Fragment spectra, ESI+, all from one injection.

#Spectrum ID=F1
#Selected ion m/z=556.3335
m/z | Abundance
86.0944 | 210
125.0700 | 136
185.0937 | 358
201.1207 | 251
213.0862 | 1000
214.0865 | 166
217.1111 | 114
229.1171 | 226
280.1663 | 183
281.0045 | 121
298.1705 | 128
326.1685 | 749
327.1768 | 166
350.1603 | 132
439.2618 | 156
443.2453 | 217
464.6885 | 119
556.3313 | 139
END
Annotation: Ion formula probably C26H46N5O8+. A better scan would help confirm this. Retention time: 227 s.
Assigned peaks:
125.0700 = C6H9N2O+
185.0937 = C11H11N3+•
213.0862 = C9H13N2O4+
214.0865 = C13H12NO2+
217.1111 = C13H15NO2+•
229.1171 = C10H17N2O4+
280.1663 = C14H22N3O3+
298.1705 = C9H24N5O6+
327.1768 = C12H27N2O8+
350.1603 = C18H24NO6+
556.3313 = precursor

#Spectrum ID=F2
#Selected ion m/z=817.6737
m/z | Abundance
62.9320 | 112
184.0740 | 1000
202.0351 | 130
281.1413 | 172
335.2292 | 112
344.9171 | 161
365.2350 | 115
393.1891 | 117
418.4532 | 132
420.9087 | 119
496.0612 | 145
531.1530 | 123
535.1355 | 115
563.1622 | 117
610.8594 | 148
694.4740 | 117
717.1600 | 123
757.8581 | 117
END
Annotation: Ion formula probably C46H94N2O7P+. A better scan would help confirm this. Retention time: 425 s.

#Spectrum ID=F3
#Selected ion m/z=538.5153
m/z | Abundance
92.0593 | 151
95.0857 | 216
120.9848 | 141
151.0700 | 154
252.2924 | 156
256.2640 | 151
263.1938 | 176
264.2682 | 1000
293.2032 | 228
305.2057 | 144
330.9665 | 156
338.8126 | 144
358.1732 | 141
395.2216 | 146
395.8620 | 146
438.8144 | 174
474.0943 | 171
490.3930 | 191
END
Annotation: Ion formula probably C34H68NO3+. A better scan would help confirm this. Some main peaks are unassigned, so the spectrum may be mixed. Retention time: 429 s.

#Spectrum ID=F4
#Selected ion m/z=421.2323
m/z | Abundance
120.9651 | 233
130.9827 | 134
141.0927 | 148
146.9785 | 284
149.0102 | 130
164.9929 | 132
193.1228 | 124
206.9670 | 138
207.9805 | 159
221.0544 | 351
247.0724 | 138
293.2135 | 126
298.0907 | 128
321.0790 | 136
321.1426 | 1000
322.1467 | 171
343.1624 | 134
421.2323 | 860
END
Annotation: [M+Na]+ of C18H39O7P; best candidate, uncertain: Tri(butoxyethyl)phosphate, CCCCOCCOP(=O)(OCCOCCCC)OCCOCCCC. Retention time: 431 s.

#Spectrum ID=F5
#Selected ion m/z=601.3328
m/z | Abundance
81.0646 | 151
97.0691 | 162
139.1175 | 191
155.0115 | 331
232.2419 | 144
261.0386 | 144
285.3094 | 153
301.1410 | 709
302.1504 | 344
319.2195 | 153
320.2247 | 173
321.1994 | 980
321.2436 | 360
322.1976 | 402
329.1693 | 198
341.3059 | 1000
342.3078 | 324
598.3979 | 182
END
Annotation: A weak lead: LPI 18:0, C27H53O12P, [M+H]+. Retention time: 449 s.
Assigned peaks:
321.2436 = C20H33O3+
329.1693 = C13H30O7P+
341.3059 = C21H41O3+

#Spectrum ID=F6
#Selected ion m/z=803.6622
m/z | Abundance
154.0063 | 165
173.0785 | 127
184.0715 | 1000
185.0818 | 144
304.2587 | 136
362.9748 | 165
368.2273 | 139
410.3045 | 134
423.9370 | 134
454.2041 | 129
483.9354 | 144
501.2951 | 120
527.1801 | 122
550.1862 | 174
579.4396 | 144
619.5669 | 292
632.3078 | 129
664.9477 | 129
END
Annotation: Ion formula probably C45H92N2O7P+. A better scan would help confirm this. Retention time: 457 s.

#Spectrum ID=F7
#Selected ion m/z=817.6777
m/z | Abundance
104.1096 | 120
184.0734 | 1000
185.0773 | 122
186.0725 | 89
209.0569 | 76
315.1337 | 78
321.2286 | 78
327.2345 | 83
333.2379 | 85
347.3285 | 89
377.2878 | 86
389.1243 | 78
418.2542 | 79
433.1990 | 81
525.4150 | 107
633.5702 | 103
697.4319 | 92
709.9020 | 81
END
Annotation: Probably PC O-38:2, C46H90NO7P, as [M+NH4]+. Retention time: 465 s.
Assigned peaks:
184.0734 = C5H15NO4P+

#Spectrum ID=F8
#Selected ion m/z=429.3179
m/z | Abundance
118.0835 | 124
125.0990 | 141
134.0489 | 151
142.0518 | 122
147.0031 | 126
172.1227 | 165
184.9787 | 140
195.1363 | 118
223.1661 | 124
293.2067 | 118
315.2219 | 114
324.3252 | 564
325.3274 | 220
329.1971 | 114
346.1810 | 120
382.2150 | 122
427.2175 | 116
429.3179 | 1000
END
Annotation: Not annotated. Retention time: 467 s.

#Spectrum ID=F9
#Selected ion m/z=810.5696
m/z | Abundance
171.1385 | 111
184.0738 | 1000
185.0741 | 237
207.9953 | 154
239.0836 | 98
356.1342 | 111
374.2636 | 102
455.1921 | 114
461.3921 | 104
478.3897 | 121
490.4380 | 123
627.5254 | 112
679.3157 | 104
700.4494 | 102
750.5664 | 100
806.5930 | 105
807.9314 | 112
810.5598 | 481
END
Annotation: Ion formula probably C45H81NO9P+. A better scan would help confirm this. Retention time: 500 s.
Assigned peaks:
171.1385 = C10H19O2+
184.0738 = C5H15NO4P+
478.3897 = C29H52NO4+
700.4494 = C37H67NO9P+
810.5598 = precursor

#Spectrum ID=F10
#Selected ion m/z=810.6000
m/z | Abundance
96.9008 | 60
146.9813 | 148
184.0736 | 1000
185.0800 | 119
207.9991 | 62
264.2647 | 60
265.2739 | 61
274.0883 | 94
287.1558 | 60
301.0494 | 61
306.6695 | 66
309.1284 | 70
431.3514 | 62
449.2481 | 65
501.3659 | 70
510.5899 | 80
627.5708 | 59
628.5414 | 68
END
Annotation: Likely formula C46H84NO8P ([M+H]+, ion C46H85NO8P+). Class: Glycerophospholipids. Retention time: 520 s.
Assigned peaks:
184.0736 = C5H15NO4P+
185.0800 = C9H13O4+
207.9991 = C5H7NO6P+
309.1284 = C23H17O+
431.3514 = C28H47O3+
627.5708 = C42H75O3+

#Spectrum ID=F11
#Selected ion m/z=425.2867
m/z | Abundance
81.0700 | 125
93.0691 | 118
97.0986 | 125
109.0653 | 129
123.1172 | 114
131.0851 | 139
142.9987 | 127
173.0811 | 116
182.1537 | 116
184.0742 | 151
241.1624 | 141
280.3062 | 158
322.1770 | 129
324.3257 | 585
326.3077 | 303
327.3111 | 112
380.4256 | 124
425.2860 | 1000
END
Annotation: Low-mass fragments fit 131.0851 C10H11+, 123.1172 C9H15+, 109.0653 C7H9O+, 81.0700 C6H9+. Retention time: 524 s.

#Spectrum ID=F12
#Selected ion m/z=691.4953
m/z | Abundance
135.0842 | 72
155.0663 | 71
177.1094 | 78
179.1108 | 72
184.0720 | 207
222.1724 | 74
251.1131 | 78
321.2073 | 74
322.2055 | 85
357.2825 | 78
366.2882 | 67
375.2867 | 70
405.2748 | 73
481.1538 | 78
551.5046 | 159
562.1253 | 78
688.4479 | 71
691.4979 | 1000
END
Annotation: No annotation. Retention time: 531 s.

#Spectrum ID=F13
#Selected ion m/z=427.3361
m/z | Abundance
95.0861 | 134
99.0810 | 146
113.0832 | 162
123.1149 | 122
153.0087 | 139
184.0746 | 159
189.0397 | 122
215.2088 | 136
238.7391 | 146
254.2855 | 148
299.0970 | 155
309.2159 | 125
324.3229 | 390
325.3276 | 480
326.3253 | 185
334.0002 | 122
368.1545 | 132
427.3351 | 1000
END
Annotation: Low-mass fragments fit 99.0810 C6H11O+, 95.0861 C7H11+. Retention time: 540 s.

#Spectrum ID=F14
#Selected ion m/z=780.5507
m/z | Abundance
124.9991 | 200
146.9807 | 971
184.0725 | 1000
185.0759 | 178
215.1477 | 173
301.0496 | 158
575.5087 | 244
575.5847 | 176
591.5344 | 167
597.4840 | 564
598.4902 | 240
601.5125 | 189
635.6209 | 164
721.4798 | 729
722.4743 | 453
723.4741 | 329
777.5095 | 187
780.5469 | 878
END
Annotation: Ion formula probably C42H80NNaO8P+. Retention time: 546 s.
Assigned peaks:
146.9807 = C2H5NaO4P+
721.4798 = C39H71NaO8P+
722.4743 = C38H70NNaO8P+
723.4741 = C38H71NNaO8P+•
780.5469 = precursor

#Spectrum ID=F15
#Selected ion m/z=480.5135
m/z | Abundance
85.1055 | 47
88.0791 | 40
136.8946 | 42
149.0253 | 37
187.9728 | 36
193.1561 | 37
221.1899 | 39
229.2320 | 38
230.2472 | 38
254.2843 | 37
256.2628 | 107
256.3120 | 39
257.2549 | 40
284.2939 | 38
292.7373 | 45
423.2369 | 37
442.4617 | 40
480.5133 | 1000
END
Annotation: Ion formula probably C32H66NO+. Retention time: 559 s.

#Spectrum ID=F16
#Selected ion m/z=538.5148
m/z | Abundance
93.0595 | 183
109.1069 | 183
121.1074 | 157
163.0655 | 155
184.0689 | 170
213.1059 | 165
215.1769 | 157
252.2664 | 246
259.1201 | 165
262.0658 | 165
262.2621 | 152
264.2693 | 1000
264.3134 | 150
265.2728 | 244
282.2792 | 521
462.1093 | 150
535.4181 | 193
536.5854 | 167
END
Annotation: Ion formula probably C34H68NO3+. A better scan would help confirm this. Some main peaks are unassigned, so the spectrum may be mixed. Retention time: 570 s.

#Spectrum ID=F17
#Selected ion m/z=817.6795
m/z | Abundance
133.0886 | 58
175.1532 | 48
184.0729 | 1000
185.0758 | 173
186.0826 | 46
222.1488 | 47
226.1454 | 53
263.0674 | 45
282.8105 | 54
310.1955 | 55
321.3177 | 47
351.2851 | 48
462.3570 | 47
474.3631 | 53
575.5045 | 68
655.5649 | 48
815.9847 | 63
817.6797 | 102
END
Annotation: Ion formula probably C46H94N2O7P+. Class: Glycerophospholipids. Retention time: 592 s.
Assigned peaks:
184.0729 = C5H15NO4P+
222.1488 = C13H20NO2+
817.6797 = precursor

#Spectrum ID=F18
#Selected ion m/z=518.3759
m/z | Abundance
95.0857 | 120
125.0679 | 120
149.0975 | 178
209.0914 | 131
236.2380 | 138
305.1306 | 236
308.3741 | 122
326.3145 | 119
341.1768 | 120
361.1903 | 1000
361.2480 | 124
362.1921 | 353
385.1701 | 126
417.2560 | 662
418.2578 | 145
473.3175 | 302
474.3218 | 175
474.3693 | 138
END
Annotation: Losses from the precursor: C2H7N to 473.3175. Low-mass fragments fit 95.0857 C7H11+. Retention time: 600 s.

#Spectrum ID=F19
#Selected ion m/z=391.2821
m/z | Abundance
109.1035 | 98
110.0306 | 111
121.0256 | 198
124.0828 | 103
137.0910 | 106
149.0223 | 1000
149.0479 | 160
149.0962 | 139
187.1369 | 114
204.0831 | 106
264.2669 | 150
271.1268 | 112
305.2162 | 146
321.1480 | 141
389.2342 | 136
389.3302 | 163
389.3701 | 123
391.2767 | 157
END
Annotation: Ion formula probably C24H39O4+. A better scan would help confirm this. Retention time: 602 s.

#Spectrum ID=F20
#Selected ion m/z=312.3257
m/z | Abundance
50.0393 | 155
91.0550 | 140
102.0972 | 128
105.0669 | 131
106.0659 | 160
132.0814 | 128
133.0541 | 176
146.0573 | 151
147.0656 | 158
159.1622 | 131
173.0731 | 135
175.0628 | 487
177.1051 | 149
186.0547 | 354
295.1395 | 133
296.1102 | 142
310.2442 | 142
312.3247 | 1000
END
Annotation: Low-mass fragments fit 106.0659 C7H8N+, 91.0550 C7H7+. Often a marker: 91.0550 (benzyl or tropylium); isomers are possible. Retention time: 607 s.

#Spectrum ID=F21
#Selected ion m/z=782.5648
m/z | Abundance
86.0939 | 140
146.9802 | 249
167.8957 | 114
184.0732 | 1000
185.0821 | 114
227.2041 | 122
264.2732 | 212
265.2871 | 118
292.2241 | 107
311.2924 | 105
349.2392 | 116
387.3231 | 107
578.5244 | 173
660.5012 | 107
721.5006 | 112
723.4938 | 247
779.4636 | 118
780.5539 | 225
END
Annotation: Probably PC 36:4, C44H80NO8P, as [M+H]+. A better scan would help confirm this. Retention time: 615 s.
Assigned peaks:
184.0732 = C5H15NO4P+
265.2871 = C19H37+
311.2924 = C20H39O2+
387.3231 = C26H43O2+
660.5012 = C43H66NO4+
721.5006 = C41H72NO7P+•
723.4938 = C41H72O8P+

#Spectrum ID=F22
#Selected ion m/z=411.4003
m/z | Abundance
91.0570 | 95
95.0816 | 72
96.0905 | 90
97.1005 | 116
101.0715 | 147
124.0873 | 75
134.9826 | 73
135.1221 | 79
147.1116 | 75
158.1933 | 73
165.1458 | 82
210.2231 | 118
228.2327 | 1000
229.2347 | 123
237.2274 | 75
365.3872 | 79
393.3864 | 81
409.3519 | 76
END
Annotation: Low-mass fragments fit 147.1116 C6H15N2O2+, 101.0715 C4H9N2O+, 97.1005 C7H13+. Retention time: 638 s.

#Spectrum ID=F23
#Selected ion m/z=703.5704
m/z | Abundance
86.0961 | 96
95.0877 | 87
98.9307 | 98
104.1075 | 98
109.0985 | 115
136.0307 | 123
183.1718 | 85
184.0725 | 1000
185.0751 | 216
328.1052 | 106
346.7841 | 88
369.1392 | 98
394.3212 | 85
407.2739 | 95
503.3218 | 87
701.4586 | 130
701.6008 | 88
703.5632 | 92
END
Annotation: A weak lead: SM 34:1;O2, C39H79N2O6P, [M+H]+. Retention time: 644 s.
Assigned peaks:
86.0961 = C5H12N+
104.1075 = C5H14NO+
184.0725 = C5H15NO4P+

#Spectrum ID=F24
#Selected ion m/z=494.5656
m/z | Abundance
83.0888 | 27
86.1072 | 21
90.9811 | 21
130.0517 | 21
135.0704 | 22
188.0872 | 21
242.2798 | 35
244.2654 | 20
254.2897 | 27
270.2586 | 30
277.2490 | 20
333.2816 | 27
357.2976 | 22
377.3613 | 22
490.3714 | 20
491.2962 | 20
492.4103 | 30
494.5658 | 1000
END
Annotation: Ion formula probably C34H72N+. Retention time: 690 s.

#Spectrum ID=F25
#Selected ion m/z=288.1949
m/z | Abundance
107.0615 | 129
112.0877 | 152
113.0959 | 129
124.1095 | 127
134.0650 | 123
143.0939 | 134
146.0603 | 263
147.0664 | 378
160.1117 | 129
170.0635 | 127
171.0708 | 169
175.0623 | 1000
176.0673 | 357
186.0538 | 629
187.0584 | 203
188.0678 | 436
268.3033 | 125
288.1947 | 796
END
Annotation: Composition C18H26NO2+; not identified further. Some main peaks are unassigned, so the spectrum may be mixed. Retention time: 700 s.

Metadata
Species: Pseudomonas aeruginosa
Mass spectrometer: maXis
Study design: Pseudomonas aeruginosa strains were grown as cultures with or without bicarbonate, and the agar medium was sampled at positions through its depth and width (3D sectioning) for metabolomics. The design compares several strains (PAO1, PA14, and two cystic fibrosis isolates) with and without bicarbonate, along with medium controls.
Sample metadata: strain: PACF09; treatment: no bicarbonate (control)
Dataset: Bicarbonate and Pseudomonas 3D
Keywords: 3D Microbial culture
